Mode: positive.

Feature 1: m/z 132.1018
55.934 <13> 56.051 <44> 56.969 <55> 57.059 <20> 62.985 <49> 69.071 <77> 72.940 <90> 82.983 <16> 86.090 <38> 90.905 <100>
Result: Composition C6H14NO2+; not identified further. Some main peaks are unassigned, so the spectrum may be mixed. tR 6.2 min.

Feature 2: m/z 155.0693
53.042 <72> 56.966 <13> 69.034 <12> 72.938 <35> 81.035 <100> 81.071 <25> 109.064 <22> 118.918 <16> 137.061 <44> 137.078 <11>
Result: Precursor loses CH2O2 to 109.064. Low-mass fragments fit 81.071 C6H9+. tR 6.3 min.

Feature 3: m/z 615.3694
86.097 <24> [C5H12N+] 129.062 <4> 240.097 <15> [C10H14N3O4+] 243.149 <4> [C15H19N2O+] 245.112 <3> 245.185 <100> [C12H25N2O3+] 371.190 <16>
Result: C28H51N6O9+; most likely C28H50N6O9 as [M+H]+. No structure assigned. Estimated probability 0.73. tR 6.1 min.
Possible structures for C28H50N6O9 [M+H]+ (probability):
  CC(C)CC(N)C(=O)NC(CCC(=O)O)C(=O)NC(CCC(N)=O)C(=O)NC(CC(C)C)C(=O)NC(CC(C)C)C(=O)O: 39%
  not listed: 61%

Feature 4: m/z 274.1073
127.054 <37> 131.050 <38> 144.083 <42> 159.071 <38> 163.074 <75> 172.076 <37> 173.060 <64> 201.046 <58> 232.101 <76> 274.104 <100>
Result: Low-mass fragments fit 127.054 C10H7+. tR 6.3 min.

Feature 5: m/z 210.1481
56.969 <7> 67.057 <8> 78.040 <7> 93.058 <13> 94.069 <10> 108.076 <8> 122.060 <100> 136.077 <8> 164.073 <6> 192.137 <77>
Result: Candidate ion formulas, none certain: C12H20NO2+, score 0.95. The first would be C12H19NO2 as [M+H]+. If C12H20NO2+: fragments: 192.137 C12H18NO+, 136.077 C8H10NO+, 122.060 C7H8NO+. Precursor loses H2O to 192.137. tR 6.2 min.

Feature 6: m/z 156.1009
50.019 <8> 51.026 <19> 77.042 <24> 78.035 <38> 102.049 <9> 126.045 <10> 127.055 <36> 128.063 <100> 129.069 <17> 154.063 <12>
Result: Unassigned. tR 6.1 min.

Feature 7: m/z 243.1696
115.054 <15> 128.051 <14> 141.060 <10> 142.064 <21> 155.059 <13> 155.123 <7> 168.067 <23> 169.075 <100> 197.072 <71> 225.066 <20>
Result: Composition C12H23N2O3+; not identified further. This ion alone may not settle the call. Some main peaks are unassigned, so the spectrum may be mixed. tR 6.2 min.

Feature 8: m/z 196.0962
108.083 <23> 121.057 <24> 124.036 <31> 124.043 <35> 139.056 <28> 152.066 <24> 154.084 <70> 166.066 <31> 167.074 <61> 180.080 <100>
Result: C10H14NO3+; most likely C10H13NO3 as [M+H]+. No structure assigned. Some main peaks are unassigned, so the spectrum may be mixed. tR 6.2 min.

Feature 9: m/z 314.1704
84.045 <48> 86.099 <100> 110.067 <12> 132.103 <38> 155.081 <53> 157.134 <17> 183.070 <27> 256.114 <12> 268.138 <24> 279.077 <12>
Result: Best ion formula, uncertain: C14H24N3O5+. tR 6.2 min.

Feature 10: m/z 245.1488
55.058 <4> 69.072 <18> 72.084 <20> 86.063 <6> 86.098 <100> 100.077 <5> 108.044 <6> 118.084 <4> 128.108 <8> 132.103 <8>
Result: Best ion formula, uncertain: C11H21N2O4+. This scan alone may not settle the call. Some main peaks are unassigned, so the spectrum may be mixed. tR 6.2 min.

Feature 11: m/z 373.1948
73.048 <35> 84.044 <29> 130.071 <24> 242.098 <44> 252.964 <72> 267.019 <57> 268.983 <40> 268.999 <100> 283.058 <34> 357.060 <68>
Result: Low-mass fragments fit 84.044 C4H6NO+. Commonly read as 84.044 (glutamate or glutamine fragment), though other structures fit. tR 6.1 min.

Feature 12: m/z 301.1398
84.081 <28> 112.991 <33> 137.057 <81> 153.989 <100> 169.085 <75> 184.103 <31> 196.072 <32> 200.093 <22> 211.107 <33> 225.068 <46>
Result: Low-mass fragments fit 84.081 C5H10N+. Commonly read as 84.081 (lysine or pipecolate immonium), though other structures fit. tR 6.3 min.

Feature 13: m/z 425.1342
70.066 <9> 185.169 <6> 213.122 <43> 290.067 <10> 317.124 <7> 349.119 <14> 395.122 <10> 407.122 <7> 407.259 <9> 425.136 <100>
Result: Candidate ion formulas, none certain: C19H22FN2O8+, score 0.19; C20H23F2N2O4S+, score 0.09. Low-mass fragments fit 70.066 C4H8N+. Commonly read as 70.066 (proline immonium), though other structures fit. tR 6.1 min.

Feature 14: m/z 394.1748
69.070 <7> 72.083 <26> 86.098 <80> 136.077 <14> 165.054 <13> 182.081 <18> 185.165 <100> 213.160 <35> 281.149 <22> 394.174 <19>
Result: Candidate ion formulas, none certain: C22H24N3O4+, score 0.80. The first would be C22H23N3O4 as [M+H]+. If C22H24N3O4+: main product ions: 182.081 C9H12NO3+, 165.054 C9H9O3+, 136.077 C8H10NO+, 86.098 C5H12N+, 69.070 C5H9+. tR 6.1 min.

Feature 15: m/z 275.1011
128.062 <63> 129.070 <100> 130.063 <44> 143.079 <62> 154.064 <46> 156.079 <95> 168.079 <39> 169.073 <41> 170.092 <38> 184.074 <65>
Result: Candidate ion formulas, none certain: C14H15N2O4+, score 0.26. Low-mass fragments fit 129.070 C10H9+. tR 6.2 min.

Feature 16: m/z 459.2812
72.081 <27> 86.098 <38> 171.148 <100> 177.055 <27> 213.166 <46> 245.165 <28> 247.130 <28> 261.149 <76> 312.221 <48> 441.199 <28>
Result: Low-mass fragments fit 86.098 C5H12N+, 72.081 C4H10N+. Commonly read as 86.098 (leucine or isoleucine immonium), though other structures fit. tR 6.1 min.

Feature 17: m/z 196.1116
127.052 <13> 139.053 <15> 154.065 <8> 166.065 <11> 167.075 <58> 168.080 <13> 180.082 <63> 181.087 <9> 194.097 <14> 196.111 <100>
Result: Best ion formula, uncertain: C14H14N+. The call may need more than this one scan. tR 6.1 min.

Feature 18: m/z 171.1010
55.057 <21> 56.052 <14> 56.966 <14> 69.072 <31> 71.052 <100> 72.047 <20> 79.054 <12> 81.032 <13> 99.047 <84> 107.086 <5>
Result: Best ion formula, uncertain: C9H15O3+. The call may need more than this one scan. Some main peaks are unassigned, so the spectrum may be mixed. tR 6.2 min.

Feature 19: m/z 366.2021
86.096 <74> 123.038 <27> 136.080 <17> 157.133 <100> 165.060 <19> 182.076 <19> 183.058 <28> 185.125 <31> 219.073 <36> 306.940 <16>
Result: Low-mass fragments fit 86.096 C5H12N+. Commonly read as 86.096 (leucine or isoleucine immonium), though other structures fit. tR 6.2 min.

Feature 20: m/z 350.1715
70.069 <50> 86.102 <55> 116.071 <49> [C5H10NO2+] 120.081 <61> [C8H10N+] 144.082 <27> 173.127 <100> [C8H17N2O2+] 185.098 <30> 207.111 <78> 263.132 <54> 350.176 <55>
Result: Best ion formula, uncertain: C17H24N3O5+. Estimated probability 0.57. tR 6.2 min.
Possible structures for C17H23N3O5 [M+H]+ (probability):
  Ser-Phe-Pro, NC(CO)C(=O)NC(Cc1ccccc1)C(=O)N1CCCC1C(=O)O: 37%
  Phe-Ser-Pro, NC(Cc1ccccc1)C(=O)NC(CO)C(=O)N1CCCC1C(=O)O: 7%
  Tyr-Ala-Pro, CC(NC(=O)C(N)Cc1ccc(O)cc1)C(=O)N1CCCC1C(=O)O: 3%
  not listed: 53%

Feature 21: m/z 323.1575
126.055 <8> [C6H8NO2+] 137.060 <27> [C8H9O2+] 152.061 <7> 158.087 <7> 164.069 <100> 177.046 <8> 261.125 <9> [C14H17N2O3+] 277.126 <12> 305.153 <38> 323.162 <50> [C16H23N2O5+ (precursor)]
Result: C16H23N2O5+; most likely C16H22N2O5 as [M+H]+. No structure assigned. This scan alone may not settle the call. Estimated probability 0.79. tR 6.2 min.

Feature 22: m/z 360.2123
56.053 <22> 70.068 <27> 86.098 <98> [C5H12N+] 102.055 <79> [C4H8NO2+] 213.117 <33> 215.142 <100> [C15H19O+] 217.141 <28> 228.059 <21> 245.123 <22> 296.102 <26>
Result: Best ion formula, uncertain: C16H30N3O6+. Estimated probability 0.62. tR 6.3 min.
Possible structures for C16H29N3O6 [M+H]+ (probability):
  Leu-Glu-Val, CC(C)CC(N)C(=O)NC(CCC(=O)O)C(=O)NC(C(=O)O)C(C)C: 13%
  Glu-Ile-Val, CCC(C)C(NC(=O)C(N)CCC(=O)O)C(=O)NC(C(=O)O)C(C)C: 11%
  Ile-Glu-Val, CCC(C)C(N)C(=O)NC(CCC(=O)O)C(=O)NC(C(=O)O)C(C)C: 8%
  Glu-Leu-Val, CC(C)CC(NC(=O)C(N)CCC(=O)O)C(=O)NC(C(=O)O)C(C)C: 5%
  not listed: 63%

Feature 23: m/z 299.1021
70.066 <47> [C4H8N+] 130.066 <69> [C9H8N+] 132.045 <42> [C8H6NO+] 154.049 <28> [C7H8NO3+] 158.060 <56> [C10H8NO+] 181.097 <61> 185.071 <37> [C11H9N2O+] 209.090 <100> 281.150 <32> 299.105 <55> [C16H15N2O4+ (precursor)]
Result: Best ion formula, uncertain: C16H15N2O4+. Estimated probability 0.82. tR 6.1 min.

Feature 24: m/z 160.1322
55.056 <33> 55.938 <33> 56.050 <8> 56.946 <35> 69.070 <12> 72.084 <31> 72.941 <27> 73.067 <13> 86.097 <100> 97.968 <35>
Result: Composition C8H18NO2+; not identified further. Some main peaks are unassigned, so the spectrum may be mixed. tR 6.2 min.

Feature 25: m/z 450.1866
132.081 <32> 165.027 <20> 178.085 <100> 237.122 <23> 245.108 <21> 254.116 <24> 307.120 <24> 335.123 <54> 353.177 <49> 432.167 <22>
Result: Low-mass fragments fit 132.081 C9H10N+. tR 6.1 min.

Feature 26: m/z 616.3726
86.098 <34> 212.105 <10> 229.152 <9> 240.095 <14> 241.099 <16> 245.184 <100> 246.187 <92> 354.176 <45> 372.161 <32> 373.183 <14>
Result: C28H51N6O9+; most likely C28H50N6O9 as [M+H]+. No structure assigned. The selected precursor is its M+1 isotope peak. Estimated probability 0.70. tR 6.1 min.

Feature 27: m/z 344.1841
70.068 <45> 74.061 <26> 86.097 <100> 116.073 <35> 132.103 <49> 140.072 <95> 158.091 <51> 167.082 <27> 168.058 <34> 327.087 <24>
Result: Low-mass fragments fit 140.072 C7H10NO2+, 86.097 C5H12N+, 74.061 C3H8NO+. Commonly read as 86.097 (leucine or isoleucine immonium), though other structures fit. tR 6.3 min.

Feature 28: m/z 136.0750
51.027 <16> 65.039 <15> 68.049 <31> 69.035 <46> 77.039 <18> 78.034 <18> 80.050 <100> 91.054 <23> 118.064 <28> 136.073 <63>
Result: Candidate ion formulas, none certain: C8H10NO+, score 0.91. If C8H10NO+: peaks explained: 91.054 C7H7+, 80.050 C5H6N+, 78.034 C5H4N+, 77.039 C6H5+, 69.035 C4H5O+, 68.049 C4H6N+, 65.039 C5H5+. Precursor loses CH3NO to 91.054. tR 6.0 min.

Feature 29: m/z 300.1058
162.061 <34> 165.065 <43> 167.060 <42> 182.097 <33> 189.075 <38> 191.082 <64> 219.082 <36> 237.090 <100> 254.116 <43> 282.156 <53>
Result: Best ion formula, uncertain: C16H15N2O4+. The selected precursor is its M+1 isotope peak. tR 6.1 min.

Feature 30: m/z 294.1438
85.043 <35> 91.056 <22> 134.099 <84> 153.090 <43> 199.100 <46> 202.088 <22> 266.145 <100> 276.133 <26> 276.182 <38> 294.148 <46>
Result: Precursor loses H2O to 276.133. tR 6.2 min.

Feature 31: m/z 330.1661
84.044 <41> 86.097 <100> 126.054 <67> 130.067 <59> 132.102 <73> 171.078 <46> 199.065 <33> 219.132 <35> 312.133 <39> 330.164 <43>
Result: Low-mass fragments fit 86.097 C5H12N+, 84.044 C4H6NO+. Commonly read as 86.097 (leucine or isoleucine immonium), 84.044 (glutamate or glutamine fragment), though other structures fit. tR 6.1 min.

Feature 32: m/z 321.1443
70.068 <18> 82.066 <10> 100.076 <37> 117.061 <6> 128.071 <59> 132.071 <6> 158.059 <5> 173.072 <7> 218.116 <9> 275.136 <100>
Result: C16H21N2O5+; most likely C16H20N2O5 as [M+H]+. No structure assigned. tR 6.3 min.

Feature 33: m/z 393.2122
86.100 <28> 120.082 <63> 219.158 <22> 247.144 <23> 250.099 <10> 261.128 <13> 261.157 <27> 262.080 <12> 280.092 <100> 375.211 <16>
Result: Low-mass fragments fit 120.082 C8H10N+. Commonly read as 120.082 (phenylalanine immonium), though other structures fit. tR 6.2 min.

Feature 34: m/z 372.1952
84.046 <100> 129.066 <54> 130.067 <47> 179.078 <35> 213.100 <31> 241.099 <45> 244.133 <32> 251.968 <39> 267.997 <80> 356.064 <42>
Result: Composition C16H27N4O6+; not identified further. The selected precursor is its M+1 isotope peak. tR 6.1 min.

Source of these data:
Source given for the study: vinegar
MS platform: Agilent 5977B,  TripleTOF5600
Material: commercial vinegar
Project: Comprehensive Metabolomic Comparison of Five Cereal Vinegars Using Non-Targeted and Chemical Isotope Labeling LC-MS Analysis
Keywords: GC-MS, LC-MS
